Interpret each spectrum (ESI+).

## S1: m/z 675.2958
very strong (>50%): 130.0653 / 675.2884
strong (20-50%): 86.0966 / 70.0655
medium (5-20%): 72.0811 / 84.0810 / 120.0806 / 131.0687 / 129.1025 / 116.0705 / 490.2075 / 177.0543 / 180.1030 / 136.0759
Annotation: Small ions: 130.0653 C9H8N+, 129.1025 C6H13N2O+, 120.0806 C8H10N+, 116.0705 C5H10NO2+, 86.0966 C5H12N+, 84.0810 C5H10N+, 72.0811 C4H10N+, 70.0655 C4H8N+. RT = 3.2 min

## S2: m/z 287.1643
very strong (>50%): 172.0884 [C12H12O+•] / 287.1640 [C18H23O3+ precursor]
strong (20-50%): 272.1409 [C17H20O3+•]
medium (5-20%): 173.0930 / 135.1171 [C10H15+] / 109.1011 [C8H13+] / 81.0702 [C6H9+]
weak (<5%): 95.0855 [C7H11+] / 67.0546 [C5H7+] / 107.0853 [C8H11+] / 147.1168 [C11H15+] / 267.1360 / 145.1011 / 93.0696
Annotation: Ion formula probably C18H23O3+. RT = 3.4 min

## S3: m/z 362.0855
very strong (>50%): 136.0617 [C5H6N5+] / 152.0567 [C5H6N5O+]
medium (5-20%): 81.0336 [C5H5O+] / 97.0284 [C5H5O2+] / 86.0965 [C5H12N+] / 72.0810 [C4H10N+] / 84.0809 [C5H10N+] / 132.1018 [C6H14NO2+] / 129.1021 [C6H13N2O+] / 147.0763 [C5H11N2O3+]
weak (<5%): 137.0663 / 130.0499 [C5H8NO3+] / 85.0285 [C4H5O2+] / 116.0706 [C5H10NO2+]
Annotation: Ion formula probably C11H17N5O7P+. RT = 0.4 min.
Chance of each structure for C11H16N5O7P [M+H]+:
  COP(=O)(O)OC1C(CO)OC(n2cnc3c(N)ncnc32)C1O, p=0.30
  COP(=O)(O)OCC1OC(n2cnc3c(N)ncnc32)C(O)C1O, p=0.03
  other, p=0.67

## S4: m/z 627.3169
very strong (>50%): 70.0655 [C4H8N+] / 86.0966 [C5H12N+] / 72.0810 [C4H10N+]
strong (20-50%): 84.0808 [C5H10N+] / 120.0807 [C8H10N+] / 110.0712 [C5H8N3+] / 136.0760 [C8H10NO+]
medium (5-20%): 129.1023 [C6H13N2O+] / 84.0446 [C4H6NO+] / 116.0707 [C5H10NO2+] / 229.1552 / 627.3148 [C27H48N4NaO11+ precursor] / 104.0525 / 199.1091 [C12H16NaO+]
Annotation: Ion formula probably C27H48N4NaO11+. Another ion of the same compound would help confirm this. RT = 2.4 min

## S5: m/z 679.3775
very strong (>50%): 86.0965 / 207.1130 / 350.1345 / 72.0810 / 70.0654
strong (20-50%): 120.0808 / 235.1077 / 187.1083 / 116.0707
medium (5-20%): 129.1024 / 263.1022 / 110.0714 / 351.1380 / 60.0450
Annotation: Small ions: 120.0808 C8H10N+, 116.0707 C5H10NO2+, 86.0965 C5H12N+, 72.0810 C4H10N+, 70.0654 C4H8N+, 60.0450 C2H6NO+. RT = 3.0 min

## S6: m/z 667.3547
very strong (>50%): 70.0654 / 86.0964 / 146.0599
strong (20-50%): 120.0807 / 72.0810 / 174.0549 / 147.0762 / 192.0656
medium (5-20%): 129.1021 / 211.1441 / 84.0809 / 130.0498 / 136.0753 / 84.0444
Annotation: Small ions: 147.0762 C5H11N2O3+, 130.0498 C5H8NO3+, 120.0807 C8H10N+, 86.0964 C5H12N+, 84.0809 C5H10N+, 84.0444 C4H6NO+, 72.0810 C4H10N+, 70.0654 C4H8N+. RT = 2.6 min

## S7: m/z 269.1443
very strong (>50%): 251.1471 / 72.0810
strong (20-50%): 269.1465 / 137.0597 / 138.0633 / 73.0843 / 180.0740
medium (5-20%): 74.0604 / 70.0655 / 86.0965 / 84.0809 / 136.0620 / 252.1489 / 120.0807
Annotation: Small ions: 120.0807 C8H10N+, 86.0965 C5H12N+, 84.0809 C5H10N+, 74.0604 C3H8NO+, 72.0810 C4H10N+, 70.0655 C4H8N+. RT = 1.0 min

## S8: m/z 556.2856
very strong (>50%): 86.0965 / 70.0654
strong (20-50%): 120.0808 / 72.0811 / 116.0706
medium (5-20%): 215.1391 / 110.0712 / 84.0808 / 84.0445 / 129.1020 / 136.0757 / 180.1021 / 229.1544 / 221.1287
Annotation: Small ions: 120.0808 C8H10N+, 116.0706 C5H10NO2+, 86.0965 C5H12N+, 84.0808 C5H10N+, 84.0445 C4H6NO+, 72.0811 C4H10N+, 70.0654 C4H8N+. RT = 2.8 min

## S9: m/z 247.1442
very strong (>50%): 188.0706 [C11H10NO2+ (loss of C3H9N)] / 155.1178 [C8H15N2O+ (loss of C6H4O)]
strong (20-50%): 124.0868 / 163.0275 / 60.0813 [C3H10N+] / 70.0653 [C4H8N+] / 146.0600 [C9H8NO+] / 86.0964 [C5H12N+] / 229.2021 / 112.1121 [C7H14N+] / 129.1384 / 84.0808 [C5H10N+] / 113.0708 [C5H9N2O+]
medium (5-20%): 72.0811 [C4H10N+]
Annotation: Ion formula probably C14H19N2O2+. RT = 1.4 min

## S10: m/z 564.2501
very strong (>50%): 86.0965 [C5H12N+] / 70.0654 [C4H8N+] / 564.2543 [C25H39N3NaO10+ precursor]
strong (20-50%): 72.0811 [C4H10N+] / 120.0804 [C8H10N+] / 427.1042 / 116.0705 [C5H10NO2+] / 391.0795 / 306.1443 / 409.0946
medium (5-20%): 136.0758 [C8H10NO+] / 221.1284 [C12H17N2O2+] / 84.0809 [C5H10N+] / 400.1843 [C19H27N3NaO5+]
Annotation: Ion formula probably C25H39N3NaO10+. Another ion of the same compound would help confirm this. RT = 2.3 min

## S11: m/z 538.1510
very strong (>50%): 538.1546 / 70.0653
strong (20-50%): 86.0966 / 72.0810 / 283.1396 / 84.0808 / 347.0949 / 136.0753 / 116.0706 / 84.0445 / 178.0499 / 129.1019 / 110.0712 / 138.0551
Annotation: Small ions: 116.0706 C5H10NO2+, 86.0966 C5H12N+, 84.0808 C5H10N+, 84.0445 C4H6NO+, 72.0810 C4H10N+, 70.0653 C4H8N+. Ranked ion formulas (unconfirmed): C19H28N3O15+ (97% of fragment height). RT = 1.8 min

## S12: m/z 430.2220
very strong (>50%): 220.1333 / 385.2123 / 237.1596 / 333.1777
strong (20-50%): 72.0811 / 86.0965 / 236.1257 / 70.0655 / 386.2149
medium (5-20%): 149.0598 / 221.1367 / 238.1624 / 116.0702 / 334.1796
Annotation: Small ions: 116.0702 C5H10NO2+, 86.0965 C5H12N+, 72.0811 C4H10N+, 70.0655 C4H8N+. RT = 3.0 min

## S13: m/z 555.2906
very strong (>50%): 155.0103 [C3H8O5P+] / 313.2728 [C19H37O3+]
strong (20-50%): 98.9841 [H4O4P+]
medium (5-20%): 57.0703 [C4H9+] / 71.0858 [C5H11+] / 95.0855 [C7H11+] / 314.2760 / 85.1013 [C6H13+] / 81.0700 [C6H9+] / 109.1012 [C8H13+] / 83.0856 [C6H11+] / 239.2365 [C16H31O+] / 317.0618 [C9H18O10P+] / 97.1011 [C7H13+]
Annotation: Probably LPI 16:0, C25H49O12P, as [M+H-H2O]+. RT = 5.2 min

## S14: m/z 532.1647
very strong (>50%): 162.0549 [C9H8NO2+] / 112.0506
strong (20-50%): 190.0493 [C10H8NO3+] / 208.0605 [C10H10NO4+] / 127.0388 [C6H7O3+]
medium (5-20%): 163.0580 / 70.0652 [C4H8N+] / 86.0964 [C5H12N+] / 81.0336 [C5H5O+] / 109.0280 [C6H5O2+] / 72.0810 [C4H10N+] / 521.6068 / 106.8890 / 85.0283 [C4H5O2+]
Annotation: Likely formula C22H29NO14 ([M+H]+, ion C22H30NO14+). RT = 0.9 min.
Chance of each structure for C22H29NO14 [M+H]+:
  O=C(O)CC1(OC2OC(COC3OC(CO)C(O)C(O)C3O)C(O)C(O)C2O)C(=O)Nc2ccccc21, p=0.29
  other, p=0.71

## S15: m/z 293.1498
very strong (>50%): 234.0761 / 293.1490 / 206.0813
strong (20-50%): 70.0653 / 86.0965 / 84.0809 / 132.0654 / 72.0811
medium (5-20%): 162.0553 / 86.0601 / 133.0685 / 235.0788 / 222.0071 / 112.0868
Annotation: Mass differences fit C3H9N to 234.0761. Small ions: 132.0654 C5H10NO3+, 86.0965 C5H12N+, 86.0601 C4H8NO+, 84.0809 C5H10N+, 72.0811 C4H10N+, 70.0653 C4H8N+. Ranked ion formulas (unconfirmed): C15H21N2O4+ (78% of fragment height). RT = 0.8 min

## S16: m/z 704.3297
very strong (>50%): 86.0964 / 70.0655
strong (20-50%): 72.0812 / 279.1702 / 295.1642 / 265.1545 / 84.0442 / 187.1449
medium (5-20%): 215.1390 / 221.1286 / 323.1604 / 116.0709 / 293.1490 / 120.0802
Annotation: Small ions: 120.0802 C8H10N+, 116.0709 C5H10NO2+, 86.0964 C5H12N+, 84.0442 C4H6NO+, 72.0812 C4H10N+, 70.0655 C4H8N+. RT = 2.2 min

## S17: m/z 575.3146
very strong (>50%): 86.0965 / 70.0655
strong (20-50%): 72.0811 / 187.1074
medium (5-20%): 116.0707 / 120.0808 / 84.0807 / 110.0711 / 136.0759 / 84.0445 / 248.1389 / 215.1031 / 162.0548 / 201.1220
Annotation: Small ions: 136.0759 C8H10NO+, 120.0808 C8H10N+, 116.0707 C5H10NO2+, 86.0965 C5H12N+, 84.0807 C5H10N+, 84.0445 C4H6NO+, 72.0811 C4H10N+, 70.0655 C4H8N+. RT = 2.4 min

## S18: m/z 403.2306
very strong (>50%): 403.2304 [C18H36NaO8+ precursor] / 331.2088 [C15H32NaO6+ (loss of C3H4O2)]
medium (5-20%): 332.2122
weak (<5%): 206.0550
Annotation: Likely formula C18H36O8 ([M+Na]+, ion C18H36NaO8+). RT = 3.3 min.
Chance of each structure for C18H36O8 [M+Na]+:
  CC(O)COC(C)COC(C)COC(C)COC(C)COCCC(=O)O, p=0.30
  CCC(C)COCCOCCOCCOCCOCCOCCC(=O)O, p=0.12
  CC(O)COC(C)COC(C)COC(C)COC(C)COC(C)C(=O)O (in silico), p=0.03
  other, p=0.55

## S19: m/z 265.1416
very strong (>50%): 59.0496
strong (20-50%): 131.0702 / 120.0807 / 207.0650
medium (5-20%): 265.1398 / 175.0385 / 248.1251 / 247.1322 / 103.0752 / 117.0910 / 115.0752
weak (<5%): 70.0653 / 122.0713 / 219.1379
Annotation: Small ions: 120.0807 C8H10N+, 59.0496 C3H7O+. Ranked ion formulas (unconfirmed): C15H21O4+ (67% of fragment height). RT = 2.4 min

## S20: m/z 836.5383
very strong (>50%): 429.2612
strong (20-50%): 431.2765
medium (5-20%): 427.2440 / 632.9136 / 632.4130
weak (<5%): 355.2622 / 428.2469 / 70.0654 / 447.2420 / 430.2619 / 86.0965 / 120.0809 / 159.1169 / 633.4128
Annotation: Ion formula probably C48H76NaO10+. The selected precursor is its M+1 isotope peak. RT = 4.0 min

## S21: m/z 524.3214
very strong (>50%): 134.0448 [C4H8NO4+]
strong (20-50%): 88.0393 [C3H6NO2+]
medium (5-20%): 116.0342 [C4H6NO3+] / 86.0966 [C5H12N+] / 70.0654 [C4H8N+] / 74.0239 [C2H4NO2+] / 480.3259 / 120.0809 [C8H10N+] / 109.1012 [C8H13+] / 81.0700 [C6H9+] / 137.0595 [C8H9O2+] / 93.0697 [C7H9+]
weak (<5%): 107.0852 [C8H11+] / 157.1011 [C12H13+]
Annotation: Likely formula C28H45NO8 ([M+H]+, ion C28H46NO8+). RT = 3.5 min

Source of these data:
Organism: Mus musculus
MS platform: Q Exactive
This injection: material: feces; strain: C57BL/6N; method: C18 UHPLC, Q Exactive, positive mode
Project: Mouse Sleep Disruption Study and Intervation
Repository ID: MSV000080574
